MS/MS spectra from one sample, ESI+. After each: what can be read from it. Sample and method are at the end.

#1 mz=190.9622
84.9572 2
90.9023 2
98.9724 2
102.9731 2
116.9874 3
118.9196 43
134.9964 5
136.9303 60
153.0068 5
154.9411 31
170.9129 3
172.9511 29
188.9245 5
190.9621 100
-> Reads as inorganic or metal-containing ion. Confidence 0.80. Eluted at 0.7 min.

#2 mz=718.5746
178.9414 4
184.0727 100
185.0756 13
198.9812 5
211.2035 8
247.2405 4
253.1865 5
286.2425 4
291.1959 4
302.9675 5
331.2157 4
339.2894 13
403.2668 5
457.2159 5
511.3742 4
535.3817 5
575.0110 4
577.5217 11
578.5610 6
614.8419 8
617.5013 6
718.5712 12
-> Probably PC O-32:1, C40H80NO7P, as [M+H]+. Confidence 0.75. Eluted at 7.2 min.

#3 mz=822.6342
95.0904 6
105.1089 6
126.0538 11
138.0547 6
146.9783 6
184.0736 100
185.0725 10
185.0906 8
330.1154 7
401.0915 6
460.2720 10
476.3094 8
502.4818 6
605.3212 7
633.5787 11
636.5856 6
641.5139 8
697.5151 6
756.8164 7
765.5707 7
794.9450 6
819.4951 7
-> Ion formula probably C48H89NO7P+. Confidence 0.65. Eluted at 7.3 min.

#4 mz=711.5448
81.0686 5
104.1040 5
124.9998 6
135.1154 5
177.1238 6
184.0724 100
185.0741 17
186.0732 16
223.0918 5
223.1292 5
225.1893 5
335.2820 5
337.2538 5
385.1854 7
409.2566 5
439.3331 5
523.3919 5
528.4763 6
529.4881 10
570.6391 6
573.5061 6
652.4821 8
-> Tentatively the lipid SM 35:4;O2 (C40H75N2O6P, [M+H]+). Confidence 0.58. Eluted at 8.2 min.

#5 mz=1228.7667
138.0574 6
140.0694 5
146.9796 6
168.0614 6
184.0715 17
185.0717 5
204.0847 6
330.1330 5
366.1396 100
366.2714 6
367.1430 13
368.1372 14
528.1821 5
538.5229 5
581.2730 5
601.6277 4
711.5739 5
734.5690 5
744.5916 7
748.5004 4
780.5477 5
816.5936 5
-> Ion formula probably C60H111N2O23+. The selected precursor is its M+1 isotope peak. Confidence 0.73. Eluted at 8.4 min.

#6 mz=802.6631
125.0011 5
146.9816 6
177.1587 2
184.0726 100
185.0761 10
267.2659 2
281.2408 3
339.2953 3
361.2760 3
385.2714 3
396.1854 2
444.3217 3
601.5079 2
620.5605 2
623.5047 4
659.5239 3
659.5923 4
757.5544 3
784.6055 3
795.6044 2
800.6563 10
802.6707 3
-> Ion formula probably C46H93NO7P+. Confidence 0.63. Eluted at 8.4 min.

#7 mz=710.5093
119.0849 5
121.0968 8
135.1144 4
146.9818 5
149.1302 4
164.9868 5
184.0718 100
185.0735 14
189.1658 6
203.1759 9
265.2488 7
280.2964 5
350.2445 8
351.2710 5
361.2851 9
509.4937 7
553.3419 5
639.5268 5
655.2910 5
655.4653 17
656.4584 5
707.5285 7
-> Probably PC O-32:5, C40H72NO7P, as [M+H]+. Confidence 0.75. Eluted at 10.3 min.

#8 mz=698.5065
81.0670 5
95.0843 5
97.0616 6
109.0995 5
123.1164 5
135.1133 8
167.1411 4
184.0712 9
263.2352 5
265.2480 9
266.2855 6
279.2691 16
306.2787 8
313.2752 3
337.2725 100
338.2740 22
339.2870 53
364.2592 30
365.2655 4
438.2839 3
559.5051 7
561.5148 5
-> Ion formula probably C39H73NO7P+. Likely class: Glycerophospholipids. Confidence 0.82. Eluted at 10.4 min.

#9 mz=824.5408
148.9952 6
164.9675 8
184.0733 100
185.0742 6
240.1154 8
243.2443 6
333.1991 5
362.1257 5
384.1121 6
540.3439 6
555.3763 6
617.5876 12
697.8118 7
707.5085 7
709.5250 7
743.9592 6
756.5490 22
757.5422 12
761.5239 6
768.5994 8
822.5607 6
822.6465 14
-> Ion formula probably C45H79NO10P+. Confidence 0.70. Eluted at 11.8 min.

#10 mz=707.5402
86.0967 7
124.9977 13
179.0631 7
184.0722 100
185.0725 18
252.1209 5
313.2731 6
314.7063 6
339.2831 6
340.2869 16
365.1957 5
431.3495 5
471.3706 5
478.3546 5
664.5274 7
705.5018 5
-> Probably PC 30:0, C38H76NO8P, as [M+H]+. The selected precursor is its M+1 isotope peak. Confidence 0.77. Eluted at 12.9 min.

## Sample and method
Species: Homo sapiens
Mass spectrometer: maXis
Study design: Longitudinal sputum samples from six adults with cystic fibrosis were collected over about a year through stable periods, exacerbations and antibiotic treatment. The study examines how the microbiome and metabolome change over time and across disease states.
This injection: material: sputum; extract: ethyl acetate and methanol; clinical group: cystic fibrosis; method: Bruker maXis Impact II, C18 reversed-phase LC-MS/MS
Title: Longitudinal CF Sputum Samples
Tags: Cystic Fibrosis
